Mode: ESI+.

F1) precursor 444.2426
329.1825 5 <C14H25N4O5+ (C5H9NO2 lost)>
230.1586 4
229.1548 59 <C11H21N2O3+>
227.1020 6 <C10H15N2O4+>
226.1192 5 <C10H16N3O3+>
217.1184 14 <C9H17N2O4+>
213.1594 4 <C11H21N2O2+>
201.1234 17 <C9H17N2O3+>
187.1077 4
185.1649 6 <C10H21N2O+>
183.1494 4 <C10H19N2O+>
173.1286 22 <C8H17N2O2+>
136.0758 8 <C8H10NO+>
130.0864 6 <C6H12NO2+>
129.1023 16 <C6H13N2O+>
120.0808 8
116.0707 12 <C5H10NO2+>
110.0714 6 <C5H8N3+>
102.0551 5 <C4H8NO2+>
101.0711 35 <C4H9N2O+>
87.0554 5 <C3H7N2O+>
86.0966 49 <C5H12N+>
84.0810 22 <C5H10N+>
84.0446 17 <C4H6NO+>
74.0604 8 <C3H8NO+>
72.0811 32 <C4H10N+>
70.0655 100 <C4H8N+>
60.0449 4 <C2H6NO+>
Assignment: Likely formula C19H33N5O7 ([M+H]+, ion C19H34N5O7+). A better scan would help confirm this. Retention time: 1.7 min.

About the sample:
Organism or sample type: Mus musculus
Mass spectrometer: Q Exactive
Study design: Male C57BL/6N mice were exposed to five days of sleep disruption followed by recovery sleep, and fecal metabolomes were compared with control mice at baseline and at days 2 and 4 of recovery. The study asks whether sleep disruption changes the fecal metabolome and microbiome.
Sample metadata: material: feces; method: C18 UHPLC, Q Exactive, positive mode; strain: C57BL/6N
Title: Mouse Sleep Disruption Study and Intervation
Tags: Sleep Disruption
Accession: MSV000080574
